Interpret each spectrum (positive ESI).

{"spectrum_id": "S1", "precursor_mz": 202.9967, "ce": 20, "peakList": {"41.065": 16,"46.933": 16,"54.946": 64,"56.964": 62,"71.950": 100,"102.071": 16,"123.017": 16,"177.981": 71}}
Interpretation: Reads as inorganic or metal-containing ion. Retention 28.3 min.

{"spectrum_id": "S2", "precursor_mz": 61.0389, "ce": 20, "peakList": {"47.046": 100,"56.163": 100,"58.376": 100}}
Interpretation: Tentative composition CH5N2O+. A better scan would help confirm this. Much of the strong signal is not assigned to this ion. Retention 28.2 min.

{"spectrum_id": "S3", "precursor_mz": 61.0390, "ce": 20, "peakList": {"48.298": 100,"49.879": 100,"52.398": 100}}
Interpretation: Tentative composition CH5N2O+. A better scan would help confirm this. Much of the strong signal is not assigned to this ion. Retention 28.2 min.

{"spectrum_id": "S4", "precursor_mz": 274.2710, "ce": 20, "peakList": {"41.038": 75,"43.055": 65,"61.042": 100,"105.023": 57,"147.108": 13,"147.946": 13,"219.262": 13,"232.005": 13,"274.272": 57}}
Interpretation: Tentative composition C16H36NO2+. Much of the strong signal is not assigned to this ion. Retention 28.3 min.

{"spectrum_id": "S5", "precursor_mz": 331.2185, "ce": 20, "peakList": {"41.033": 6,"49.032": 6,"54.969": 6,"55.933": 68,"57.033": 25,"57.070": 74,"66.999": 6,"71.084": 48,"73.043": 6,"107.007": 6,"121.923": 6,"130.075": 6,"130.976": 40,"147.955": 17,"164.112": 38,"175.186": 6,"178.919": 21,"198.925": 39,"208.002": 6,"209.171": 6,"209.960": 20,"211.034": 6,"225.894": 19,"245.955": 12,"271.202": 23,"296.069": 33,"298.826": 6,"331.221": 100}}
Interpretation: Low-mass fragments fit 71.084 C5H11+, 57.070 C4H9+, 57.033 C3H5O+. Formula: undetermined. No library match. Retention 28.3 min.

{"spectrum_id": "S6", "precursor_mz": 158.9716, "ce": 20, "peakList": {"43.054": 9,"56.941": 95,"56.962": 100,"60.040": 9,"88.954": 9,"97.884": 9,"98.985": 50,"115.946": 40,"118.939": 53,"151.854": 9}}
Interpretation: Reads as inorganic or metal-containing ion. Retention 28.3 min.

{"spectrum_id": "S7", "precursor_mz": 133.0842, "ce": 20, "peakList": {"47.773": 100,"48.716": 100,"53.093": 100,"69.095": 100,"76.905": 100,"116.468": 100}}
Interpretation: Tentative composition C6H13O3+. A better scan would help confirm this. Much of the strong signal is not assigned to this ion. Retention 28.2 min.

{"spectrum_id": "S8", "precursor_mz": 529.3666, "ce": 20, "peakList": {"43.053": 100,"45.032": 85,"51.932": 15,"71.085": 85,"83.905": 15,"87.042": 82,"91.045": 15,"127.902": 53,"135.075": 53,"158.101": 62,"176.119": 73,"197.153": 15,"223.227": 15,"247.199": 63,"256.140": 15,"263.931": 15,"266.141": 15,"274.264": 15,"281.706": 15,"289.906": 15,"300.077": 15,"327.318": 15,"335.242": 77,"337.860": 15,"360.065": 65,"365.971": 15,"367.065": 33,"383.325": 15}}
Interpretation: Low-mass fragments fit 87.042 C4H7O2+, 71.085 C5H11+, 45.032 C2H5O+, 43.053 C3H7+. Formula: undetermined. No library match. Retention 28.3 min.

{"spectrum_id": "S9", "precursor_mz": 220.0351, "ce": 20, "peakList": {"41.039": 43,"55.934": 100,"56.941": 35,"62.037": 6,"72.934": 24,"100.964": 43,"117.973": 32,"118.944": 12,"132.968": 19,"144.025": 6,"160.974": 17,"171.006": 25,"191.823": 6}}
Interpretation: Reads as inorganic or metal-containing ion. Retention 28.3 min.

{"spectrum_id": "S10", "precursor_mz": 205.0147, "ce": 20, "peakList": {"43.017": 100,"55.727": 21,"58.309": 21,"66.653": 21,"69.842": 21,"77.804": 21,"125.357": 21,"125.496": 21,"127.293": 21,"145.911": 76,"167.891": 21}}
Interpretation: Tentatively 4-hydroxy-3-methoxybenzenesulfonic acid, COc1cc(S(=O)(=O)O)ccc1O (C7H8O5S, [M+H]+). Much of the strong signal is not assigned to this ion. Retention 28.3 min.

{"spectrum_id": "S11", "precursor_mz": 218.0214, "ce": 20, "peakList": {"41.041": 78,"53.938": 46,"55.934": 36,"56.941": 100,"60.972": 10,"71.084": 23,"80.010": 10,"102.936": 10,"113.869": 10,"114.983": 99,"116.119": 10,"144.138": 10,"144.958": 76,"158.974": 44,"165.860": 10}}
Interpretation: Reads as inorganic or metal-containing ion. Retention 28.2 min.

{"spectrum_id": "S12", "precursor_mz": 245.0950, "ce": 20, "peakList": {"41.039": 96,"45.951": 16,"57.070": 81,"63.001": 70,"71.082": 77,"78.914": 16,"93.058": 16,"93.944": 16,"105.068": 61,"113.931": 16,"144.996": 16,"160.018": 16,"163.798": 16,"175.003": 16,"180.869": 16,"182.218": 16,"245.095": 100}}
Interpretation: Low-mass fragments fit 57.070 C4H9+, 41.039 C3H5+. Formula: undetermined. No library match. The spectrum may be mixed. Retention 28.3 min.

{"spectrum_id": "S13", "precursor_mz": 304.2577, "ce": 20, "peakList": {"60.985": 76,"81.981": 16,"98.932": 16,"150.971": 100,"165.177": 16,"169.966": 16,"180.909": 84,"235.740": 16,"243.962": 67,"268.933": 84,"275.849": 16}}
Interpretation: Tentative composition C18H35NNaO+. This ion alone may not settle the call. Much of the strong signal is not assigned to this ion. Retention 28.3 min.

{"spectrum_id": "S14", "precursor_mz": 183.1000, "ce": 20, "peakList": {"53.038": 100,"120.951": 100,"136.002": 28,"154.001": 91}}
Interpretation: Tentative composition C10H15O3+. Much of the strong signal is not assigned to this ion. Retention 28.2 min.

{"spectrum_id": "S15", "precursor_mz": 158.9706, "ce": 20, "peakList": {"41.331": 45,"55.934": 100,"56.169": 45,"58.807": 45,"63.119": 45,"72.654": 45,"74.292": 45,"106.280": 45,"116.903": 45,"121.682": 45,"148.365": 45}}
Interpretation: Reads as inorganic or metal-containing ion. A better scan would help confirm this. Retention 28.3 min.

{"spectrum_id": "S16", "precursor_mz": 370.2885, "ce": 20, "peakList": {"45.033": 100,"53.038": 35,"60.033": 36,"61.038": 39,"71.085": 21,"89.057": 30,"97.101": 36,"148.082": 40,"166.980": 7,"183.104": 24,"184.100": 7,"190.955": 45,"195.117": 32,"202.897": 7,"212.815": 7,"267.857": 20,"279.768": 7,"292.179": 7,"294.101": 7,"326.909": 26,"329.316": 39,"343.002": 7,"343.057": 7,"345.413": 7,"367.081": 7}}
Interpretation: Tentative composition C21H40NO4+. A better scan would help confirm this. Much of the strong signal is not assigned to this ion. Retention 28.3 min.

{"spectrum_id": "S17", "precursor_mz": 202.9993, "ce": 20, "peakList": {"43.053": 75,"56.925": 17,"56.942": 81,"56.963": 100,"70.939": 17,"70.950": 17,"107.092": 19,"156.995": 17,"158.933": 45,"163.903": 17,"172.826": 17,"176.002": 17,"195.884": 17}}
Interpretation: Reads as inorganic or metal-containing ion. Retention 28.3 min.

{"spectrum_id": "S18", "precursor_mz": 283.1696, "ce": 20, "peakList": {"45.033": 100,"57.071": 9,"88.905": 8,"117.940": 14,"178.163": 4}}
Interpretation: Tentatively Hexaethylene glycol, OCCOCCOCCOCCOCCOCCO (C12H26O7, [M+H]+). Class: Organooxygen compounds. A better scan would help confirm this. Retention 28.2 min.
Ranked candidates for C12H26O7 [M+H]+: 0.65 Hexaethylene glycol, OCCOCCOCCOCCOCCOCCO; 0.35 not listed
Peak formulas, by exact mass: m/z 57.071 C4H9+; m/z 45.033 C2H5O+

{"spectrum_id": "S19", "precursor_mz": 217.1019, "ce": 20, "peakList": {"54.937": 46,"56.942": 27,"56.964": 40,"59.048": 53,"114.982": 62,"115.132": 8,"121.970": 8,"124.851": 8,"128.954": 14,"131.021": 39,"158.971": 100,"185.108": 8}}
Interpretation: Reads as inorganic or metal-containing ion. A better scan would help confirm this. Retention 28.3 min.

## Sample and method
Organism: Homo sapiens
Mass spectrometer: Bruker TIMS tof MS
Run details: extract: untreated raw urine; material: urine; sample source: Urine; factor: Metabolite peak Area; chromatography: Reversed phase; Bruker Intensity Solo 1.8 C18-2 (2.1 × 100 mm 1.8 μm 90 Å)
Title: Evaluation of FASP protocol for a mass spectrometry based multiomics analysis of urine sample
